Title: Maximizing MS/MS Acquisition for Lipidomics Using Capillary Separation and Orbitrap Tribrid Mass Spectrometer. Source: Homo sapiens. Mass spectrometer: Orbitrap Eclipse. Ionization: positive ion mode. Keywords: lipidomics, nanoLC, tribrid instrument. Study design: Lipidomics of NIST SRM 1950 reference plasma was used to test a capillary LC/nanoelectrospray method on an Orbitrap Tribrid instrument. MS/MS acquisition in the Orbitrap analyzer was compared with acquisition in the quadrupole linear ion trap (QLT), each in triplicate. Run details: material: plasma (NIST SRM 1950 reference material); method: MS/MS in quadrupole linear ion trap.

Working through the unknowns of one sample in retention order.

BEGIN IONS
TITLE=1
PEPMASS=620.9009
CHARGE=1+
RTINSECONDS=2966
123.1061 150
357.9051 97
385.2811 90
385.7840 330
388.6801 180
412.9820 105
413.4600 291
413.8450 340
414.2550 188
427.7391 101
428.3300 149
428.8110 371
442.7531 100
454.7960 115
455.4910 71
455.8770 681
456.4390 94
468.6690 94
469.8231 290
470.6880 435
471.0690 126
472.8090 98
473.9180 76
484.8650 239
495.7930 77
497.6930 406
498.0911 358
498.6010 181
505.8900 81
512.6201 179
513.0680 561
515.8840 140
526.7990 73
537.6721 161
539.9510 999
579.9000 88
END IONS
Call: Likely inorganic or metal-containing ion.

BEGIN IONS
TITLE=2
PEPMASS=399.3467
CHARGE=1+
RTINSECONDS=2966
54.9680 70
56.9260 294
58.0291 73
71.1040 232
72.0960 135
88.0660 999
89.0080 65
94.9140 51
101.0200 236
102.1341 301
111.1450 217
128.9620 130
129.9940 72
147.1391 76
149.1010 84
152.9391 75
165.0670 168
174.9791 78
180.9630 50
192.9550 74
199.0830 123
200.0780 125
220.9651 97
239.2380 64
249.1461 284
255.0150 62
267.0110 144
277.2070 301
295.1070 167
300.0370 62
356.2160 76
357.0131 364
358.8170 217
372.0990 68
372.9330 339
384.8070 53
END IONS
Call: Best ion formula, uncertain: C24H47O4+. Much of the strong signal is not assigned to this ion.

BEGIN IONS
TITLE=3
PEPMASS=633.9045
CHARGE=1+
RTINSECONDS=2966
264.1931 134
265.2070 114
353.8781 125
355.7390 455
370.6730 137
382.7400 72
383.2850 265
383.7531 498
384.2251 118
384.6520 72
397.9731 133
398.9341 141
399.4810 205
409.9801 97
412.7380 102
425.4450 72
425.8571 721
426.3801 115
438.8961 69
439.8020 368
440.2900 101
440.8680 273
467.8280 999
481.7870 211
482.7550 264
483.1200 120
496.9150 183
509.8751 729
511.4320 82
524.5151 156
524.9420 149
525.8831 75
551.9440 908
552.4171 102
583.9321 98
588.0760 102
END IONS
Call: Likely inorganic or metal-containing ion.

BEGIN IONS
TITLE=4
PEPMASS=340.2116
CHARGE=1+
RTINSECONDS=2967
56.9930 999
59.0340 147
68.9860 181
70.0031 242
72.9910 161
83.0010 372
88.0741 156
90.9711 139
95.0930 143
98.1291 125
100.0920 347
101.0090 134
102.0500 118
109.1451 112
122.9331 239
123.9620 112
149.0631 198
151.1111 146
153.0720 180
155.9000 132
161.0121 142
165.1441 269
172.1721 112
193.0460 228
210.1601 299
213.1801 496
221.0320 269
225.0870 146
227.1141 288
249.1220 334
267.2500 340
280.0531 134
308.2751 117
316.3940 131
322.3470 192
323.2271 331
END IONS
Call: No confident match or formula.

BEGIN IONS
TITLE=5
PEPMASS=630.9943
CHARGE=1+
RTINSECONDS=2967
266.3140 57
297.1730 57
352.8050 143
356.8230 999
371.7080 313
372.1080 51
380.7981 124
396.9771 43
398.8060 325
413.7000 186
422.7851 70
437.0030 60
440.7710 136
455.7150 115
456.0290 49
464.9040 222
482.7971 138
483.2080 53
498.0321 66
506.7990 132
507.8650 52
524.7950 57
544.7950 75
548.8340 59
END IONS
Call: Likely inorganic or metal-containing ion.

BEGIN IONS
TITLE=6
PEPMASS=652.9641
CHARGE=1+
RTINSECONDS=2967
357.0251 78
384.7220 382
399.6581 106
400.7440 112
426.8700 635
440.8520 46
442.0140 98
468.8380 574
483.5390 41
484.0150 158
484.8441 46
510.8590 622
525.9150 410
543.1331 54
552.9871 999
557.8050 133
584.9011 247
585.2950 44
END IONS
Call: Likely inorganic or metal-containing ion.

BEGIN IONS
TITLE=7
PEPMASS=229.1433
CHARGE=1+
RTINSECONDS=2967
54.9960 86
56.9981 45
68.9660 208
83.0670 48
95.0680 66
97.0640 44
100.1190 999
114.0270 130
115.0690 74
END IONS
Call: Best ion formula, uncertain: C12H21O4+. This ion alone may not settle the call. Much of the strong signal is not assigned to this ion.

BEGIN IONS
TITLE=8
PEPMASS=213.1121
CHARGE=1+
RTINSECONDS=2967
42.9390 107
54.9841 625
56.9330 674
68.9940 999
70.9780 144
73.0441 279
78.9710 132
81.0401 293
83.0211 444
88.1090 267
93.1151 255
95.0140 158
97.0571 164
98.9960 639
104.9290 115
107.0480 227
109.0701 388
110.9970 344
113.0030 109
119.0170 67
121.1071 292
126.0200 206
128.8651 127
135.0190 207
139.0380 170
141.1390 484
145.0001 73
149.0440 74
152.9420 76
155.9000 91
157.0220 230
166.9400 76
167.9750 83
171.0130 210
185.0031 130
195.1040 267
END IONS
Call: Fragment formulas: 139.0380 C7H7O3+, 107.0480 C7H7O+. Best ion formula, uncertain: C11H17O4+. Much of the strong signal is not assigned to this ion.

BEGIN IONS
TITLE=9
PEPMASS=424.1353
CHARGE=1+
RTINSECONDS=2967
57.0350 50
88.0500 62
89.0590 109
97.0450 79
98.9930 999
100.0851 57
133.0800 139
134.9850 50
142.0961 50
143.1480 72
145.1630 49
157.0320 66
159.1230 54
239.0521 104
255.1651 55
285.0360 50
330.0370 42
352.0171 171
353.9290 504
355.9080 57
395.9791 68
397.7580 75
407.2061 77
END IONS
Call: Unassigned.

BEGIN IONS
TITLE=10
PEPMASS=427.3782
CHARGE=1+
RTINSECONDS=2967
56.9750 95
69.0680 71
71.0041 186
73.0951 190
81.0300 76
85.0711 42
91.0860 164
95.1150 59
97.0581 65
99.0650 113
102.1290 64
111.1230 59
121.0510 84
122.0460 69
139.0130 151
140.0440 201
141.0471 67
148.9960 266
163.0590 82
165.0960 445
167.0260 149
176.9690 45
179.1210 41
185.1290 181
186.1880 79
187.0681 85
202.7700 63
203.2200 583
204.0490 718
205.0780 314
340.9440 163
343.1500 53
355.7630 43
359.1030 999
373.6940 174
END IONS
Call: The ion is C26H51O4+. This scan alone may not settle the call. Much of the strong signal is not assigned to this ion.

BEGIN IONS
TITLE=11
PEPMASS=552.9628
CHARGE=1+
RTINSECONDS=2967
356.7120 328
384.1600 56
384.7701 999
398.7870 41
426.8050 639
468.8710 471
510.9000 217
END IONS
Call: Likely inorganic or metal-containing ion.

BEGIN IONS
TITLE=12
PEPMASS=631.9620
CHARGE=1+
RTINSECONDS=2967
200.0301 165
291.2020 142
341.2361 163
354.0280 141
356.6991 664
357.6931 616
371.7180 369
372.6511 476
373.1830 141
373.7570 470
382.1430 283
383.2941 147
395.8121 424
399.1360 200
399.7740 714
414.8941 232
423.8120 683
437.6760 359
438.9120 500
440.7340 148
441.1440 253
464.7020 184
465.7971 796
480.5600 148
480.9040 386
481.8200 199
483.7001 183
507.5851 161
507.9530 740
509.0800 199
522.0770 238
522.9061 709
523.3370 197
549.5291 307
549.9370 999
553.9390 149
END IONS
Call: Likely inorganic or metal-containing ion.

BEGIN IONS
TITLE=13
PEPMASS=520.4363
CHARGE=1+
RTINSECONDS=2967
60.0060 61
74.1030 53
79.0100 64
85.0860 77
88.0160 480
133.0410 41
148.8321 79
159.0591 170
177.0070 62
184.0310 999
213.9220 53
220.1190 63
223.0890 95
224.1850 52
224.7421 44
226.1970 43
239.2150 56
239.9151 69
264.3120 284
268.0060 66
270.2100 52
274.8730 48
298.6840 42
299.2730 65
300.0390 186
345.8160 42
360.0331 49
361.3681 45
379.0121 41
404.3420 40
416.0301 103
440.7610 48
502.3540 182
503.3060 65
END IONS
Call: Best ion formula, uncertain: C32H58NO4+.

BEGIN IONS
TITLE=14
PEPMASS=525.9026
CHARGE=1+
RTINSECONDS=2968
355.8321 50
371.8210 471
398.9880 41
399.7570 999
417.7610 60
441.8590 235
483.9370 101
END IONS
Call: Likely inorganic or metal-containing ion.

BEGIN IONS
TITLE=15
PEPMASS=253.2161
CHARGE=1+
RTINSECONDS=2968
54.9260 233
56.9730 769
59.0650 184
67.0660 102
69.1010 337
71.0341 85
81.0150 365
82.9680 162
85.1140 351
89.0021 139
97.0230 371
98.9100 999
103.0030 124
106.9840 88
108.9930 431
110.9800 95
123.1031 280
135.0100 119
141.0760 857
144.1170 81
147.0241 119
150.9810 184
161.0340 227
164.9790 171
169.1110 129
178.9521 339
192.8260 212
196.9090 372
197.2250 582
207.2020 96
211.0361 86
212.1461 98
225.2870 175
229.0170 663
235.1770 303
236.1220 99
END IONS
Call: Best ion formula, uncertain: C16H29O2+. Much of the strong signal is not assigned to this ion.

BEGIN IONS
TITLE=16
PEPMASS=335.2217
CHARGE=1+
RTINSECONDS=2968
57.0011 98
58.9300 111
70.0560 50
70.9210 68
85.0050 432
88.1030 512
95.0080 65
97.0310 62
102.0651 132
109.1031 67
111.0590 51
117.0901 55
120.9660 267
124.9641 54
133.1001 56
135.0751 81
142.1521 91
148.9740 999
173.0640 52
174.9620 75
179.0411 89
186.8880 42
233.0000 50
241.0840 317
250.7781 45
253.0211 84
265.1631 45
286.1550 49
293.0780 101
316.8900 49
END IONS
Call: Assigned ions: 133.1001 C10H13+, 117.0901 C6H13O2+. Best ion formula, uncertain: C20H31O4+. Much of the strong signal is not assigned to this ion.
